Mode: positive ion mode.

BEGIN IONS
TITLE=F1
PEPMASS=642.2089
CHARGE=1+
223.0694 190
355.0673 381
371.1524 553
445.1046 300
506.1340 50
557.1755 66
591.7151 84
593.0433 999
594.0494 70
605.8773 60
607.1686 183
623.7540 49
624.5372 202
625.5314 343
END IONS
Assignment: Reads as siloxane background ion. A better scan would help confirm this. Retention time: 13.1 min.

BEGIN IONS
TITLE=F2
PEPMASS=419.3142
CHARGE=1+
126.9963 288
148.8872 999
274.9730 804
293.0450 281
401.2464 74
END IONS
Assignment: Best ion formula, uncertain: C26H43O4+. A better scan would help confirm this. Much of the strong signal is not assigned to this ion. Retention time: 14.6 min.

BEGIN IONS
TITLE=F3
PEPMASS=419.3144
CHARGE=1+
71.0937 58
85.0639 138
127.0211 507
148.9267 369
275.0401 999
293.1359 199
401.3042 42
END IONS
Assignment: Composition C26H43O4+; not identified further. A better scan would help confirm this. Much of the strong signal is not assigned to this ion. Retention time: 14.0 min.

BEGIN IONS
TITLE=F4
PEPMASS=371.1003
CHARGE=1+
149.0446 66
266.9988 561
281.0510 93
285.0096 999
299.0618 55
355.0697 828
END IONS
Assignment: Reads as siloxane background ion. A better scan would help confirm this. Retention time: 13.6 min.

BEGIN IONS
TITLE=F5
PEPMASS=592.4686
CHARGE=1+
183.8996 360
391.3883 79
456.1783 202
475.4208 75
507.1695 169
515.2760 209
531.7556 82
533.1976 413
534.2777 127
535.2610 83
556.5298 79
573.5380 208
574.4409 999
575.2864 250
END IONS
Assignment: Composition C32H67NO6P+; not identified further. A better scan would help confirm this. Retention time: 14.6 min.

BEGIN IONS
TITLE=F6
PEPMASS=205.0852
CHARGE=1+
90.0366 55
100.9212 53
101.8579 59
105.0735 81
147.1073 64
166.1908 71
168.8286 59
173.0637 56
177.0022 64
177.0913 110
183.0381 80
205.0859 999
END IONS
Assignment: Best ion formula, uncertain: C12H13O3+. Retention time: 14.2 min.

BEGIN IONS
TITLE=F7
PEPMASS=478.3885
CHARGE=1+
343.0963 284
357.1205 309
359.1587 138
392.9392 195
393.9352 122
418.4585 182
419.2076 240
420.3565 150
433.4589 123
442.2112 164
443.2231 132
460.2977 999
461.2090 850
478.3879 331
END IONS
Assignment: Best ion formula, uncertain: C29H52NO4+. A better scan would help confirm this. Much of the strong signal is not assigned to this ion. Retention time: 12.4 min.

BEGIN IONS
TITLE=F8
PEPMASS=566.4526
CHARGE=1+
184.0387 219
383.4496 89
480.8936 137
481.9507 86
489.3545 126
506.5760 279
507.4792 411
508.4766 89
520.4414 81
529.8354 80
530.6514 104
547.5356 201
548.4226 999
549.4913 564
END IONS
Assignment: Composition C30H65NO6P+; not identified further. A better scan would help confirm this. Retention time: 14.6 min.

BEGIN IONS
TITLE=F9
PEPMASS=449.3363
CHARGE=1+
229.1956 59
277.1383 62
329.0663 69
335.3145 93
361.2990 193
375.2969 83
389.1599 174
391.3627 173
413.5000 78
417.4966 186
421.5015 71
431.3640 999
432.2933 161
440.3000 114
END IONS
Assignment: Best ion formula, uncertain: C26H45N2O4+. A better scan would help confirm this. Much of the strong signal is not assigned to this ion. Retention time: 12.9 min.

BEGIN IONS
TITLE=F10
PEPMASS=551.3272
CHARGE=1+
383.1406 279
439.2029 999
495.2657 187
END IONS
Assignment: Tentatively bis(2,4-ditert-butylphenyl) phenyl phosphate, CC(C)(C)c1ccc(OP(=O)(Oc2ccccc2)Oc2ccc(C(C)(C)C)cc2C(C)(C)C)c(C(C)(C)C)c1 (C34H47O4P, [M+H]+). Likely class: Organic phosphoric acids and derivatives. Retention time: 15.0 min.
Assigned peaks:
495.2657 C30H40O4P+ (C4H8 lost)
439.2029 C26H32O4P+
383.1406 C22H24O4P+
Candidates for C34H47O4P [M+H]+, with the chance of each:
0.55 bis(2,4-ditert-butylphenyl) phenyl phosphate, CC(C)(C)c1ccc(OP(=O)(Oc2ccccc2)Oc2ccc(C(C)(C)C)cc2C(C)(C)C)c(C(C)(C)C)c1
0.45 other

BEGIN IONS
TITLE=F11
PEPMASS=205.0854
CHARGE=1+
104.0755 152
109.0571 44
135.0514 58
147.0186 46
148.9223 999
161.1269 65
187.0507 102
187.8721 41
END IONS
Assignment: Best ion formula, uncertain: C12H13O3+. A better scan would help confirm this. Much of the strong signal is not assigned to this ion. Retention time: 15.0 min.

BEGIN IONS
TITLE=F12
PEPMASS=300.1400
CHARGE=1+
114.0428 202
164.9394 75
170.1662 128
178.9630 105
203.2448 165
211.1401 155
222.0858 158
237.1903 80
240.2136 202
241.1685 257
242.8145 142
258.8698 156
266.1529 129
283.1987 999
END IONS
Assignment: Precursor loses H2S to 266.1529. Retention time: 15.1 min.

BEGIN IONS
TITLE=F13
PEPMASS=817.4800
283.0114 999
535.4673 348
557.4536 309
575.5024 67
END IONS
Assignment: Composition C40H75NaO13P+; not identified further. A better scan would help confirm this. Retention time: 13.7 min.

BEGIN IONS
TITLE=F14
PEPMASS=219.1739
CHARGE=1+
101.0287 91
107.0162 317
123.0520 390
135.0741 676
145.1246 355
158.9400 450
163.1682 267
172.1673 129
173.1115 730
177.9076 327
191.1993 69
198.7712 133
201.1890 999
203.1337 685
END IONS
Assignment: Best ion formula, uncertain: C15H23O+. A better scan would help confirm this. Much of the strong signal is not assigned to this ion. Retention time: 14.3 min.

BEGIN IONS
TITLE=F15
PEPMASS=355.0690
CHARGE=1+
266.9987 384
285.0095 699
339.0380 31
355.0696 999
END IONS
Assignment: Reads as siloxane background ion. Retention time: 13.6 min.

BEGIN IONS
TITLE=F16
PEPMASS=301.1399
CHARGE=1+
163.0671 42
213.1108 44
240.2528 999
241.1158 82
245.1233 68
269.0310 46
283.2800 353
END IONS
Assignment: Best ion formula, uncertain: C16H22NaO4+. A better scan would help confirm this. Retention time: 14.0 min.

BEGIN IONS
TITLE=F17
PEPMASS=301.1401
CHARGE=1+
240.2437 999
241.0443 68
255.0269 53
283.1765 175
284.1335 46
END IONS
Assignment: Composition C16H22NaO4+; not identified further. This ion alone may not settle the call. Retention time: 14.5 min.

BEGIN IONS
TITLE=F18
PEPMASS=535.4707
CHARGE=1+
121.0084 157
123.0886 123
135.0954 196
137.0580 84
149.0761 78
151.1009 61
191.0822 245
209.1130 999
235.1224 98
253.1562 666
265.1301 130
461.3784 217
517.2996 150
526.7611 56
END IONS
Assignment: Composition C34H63O4+; not identified further. A better scan would help confirm this. Retention time: 13.6 min.

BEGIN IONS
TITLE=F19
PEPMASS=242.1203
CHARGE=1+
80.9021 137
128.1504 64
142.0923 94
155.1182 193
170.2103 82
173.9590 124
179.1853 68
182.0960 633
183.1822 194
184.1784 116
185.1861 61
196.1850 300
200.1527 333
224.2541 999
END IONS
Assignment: Best ion formula, uncertain: C12H20NO2S+. A better scan would help confirm this. Much of the strong signal is not assigned to this ion. Retention time: 12.8 min.

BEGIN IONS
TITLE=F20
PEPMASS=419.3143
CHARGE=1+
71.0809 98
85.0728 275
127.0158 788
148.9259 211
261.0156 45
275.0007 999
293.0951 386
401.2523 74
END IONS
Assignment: Composition C26H43O4+; not identified further. A better scan would help confirm this. Much of the strong signal is not assigned to this ion. Retention time: 13.6 min.

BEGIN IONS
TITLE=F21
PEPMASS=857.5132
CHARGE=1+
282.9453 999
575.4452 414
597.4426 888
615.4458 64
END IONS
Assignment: Best ion formula, uncertain: C43H79NaO13P+. A better scan would help confirm this. Retention time: 15.2 min.

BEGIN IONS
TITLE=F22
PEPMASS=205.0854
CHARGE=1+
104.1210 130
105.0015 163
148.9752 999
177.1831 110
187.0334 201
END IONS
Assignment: Best ion formula, uncertain: C12H13O3+. A better scan would help confirm this. Much of the strong signal is not assigned to this ion. Retention time: 13.3 min.

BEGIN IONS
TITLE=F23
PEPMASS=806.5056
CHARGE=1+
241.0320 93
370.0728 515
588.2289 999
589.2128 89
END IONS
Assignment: Best ion formula, uncertain: C48H69N3NaO6+. A better scan would help confirm this. Much of the strong signal is not assigned to this ion. Retention time: 14.1 min.

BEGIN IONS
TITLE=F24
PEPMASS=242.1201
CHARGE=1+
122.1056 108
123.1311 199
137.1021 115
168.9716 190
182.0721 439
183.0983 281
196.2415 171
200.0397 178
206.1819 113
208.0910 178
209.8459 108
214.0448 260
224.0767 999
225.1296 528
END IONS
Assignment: Best ion formula, uncertain: C12H20NO2S+. A better scan would help confirm this. Much of the strong signal is not assigned to this ion. Retention time: 13.5 min.

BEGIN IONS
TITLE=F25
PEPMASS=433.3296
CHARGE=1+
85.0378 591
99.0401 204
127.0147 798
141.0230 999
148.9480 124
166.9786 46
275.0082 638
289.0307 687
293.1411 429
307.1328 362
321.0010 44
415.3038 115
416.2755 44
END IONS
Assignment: Best ion formula, uncertain: C27H45O4+. A better scan would help confirm this. Much of the strong signal is not assigned to this ion. Retention time: 14.2 min.

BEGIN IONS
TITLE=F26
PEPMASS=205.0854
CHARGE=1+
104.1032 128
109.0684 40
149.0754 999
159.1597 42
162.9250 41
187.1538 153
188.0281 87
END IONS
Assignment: Best ion formula, uncertain: C12H13O3+. A better scan would help confirm this. Much of the strong signal is not assigned to this ion. Retention time: 13.7 min.

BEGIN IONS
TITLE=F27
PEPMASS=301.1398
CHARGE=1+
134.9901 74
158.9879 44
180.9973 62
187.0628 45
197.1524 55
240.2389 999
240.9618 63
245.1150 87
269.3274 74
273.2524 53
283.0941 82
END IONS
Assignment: Best ion formula, uncertain: C16H22NaO4+. A better scan would help confirm this. Retention time: 12.9 min.

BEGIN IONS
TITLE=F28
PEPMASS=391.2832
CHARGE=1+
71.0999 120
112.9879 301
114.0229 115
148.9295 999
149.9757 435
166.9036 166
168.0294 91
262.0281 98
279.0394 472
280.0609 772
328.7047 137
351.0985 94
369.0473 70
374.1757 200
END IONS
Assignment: Best ion formula, uncertain: C24H39O4+. A better scan would help confirm this. Much of the strong signal is not assigned to this ion. Retention time: 13.2 min.

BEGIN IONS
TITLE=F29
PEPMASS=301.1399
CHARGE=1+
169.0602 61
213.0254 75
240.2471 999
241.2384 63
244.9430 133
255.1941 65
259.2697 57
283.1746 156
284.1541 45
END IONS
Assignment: Best ion formula, uncertain: C16H22NaO4+. This ion alone may not settle the call. Retention time: 13.3 min.

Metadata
Sample origin: Homo sapiens
MS platform: LTQ Velos ETD
Method: LC-MS/MS lipidomics, positive mode
Material: blood plasma
Clinical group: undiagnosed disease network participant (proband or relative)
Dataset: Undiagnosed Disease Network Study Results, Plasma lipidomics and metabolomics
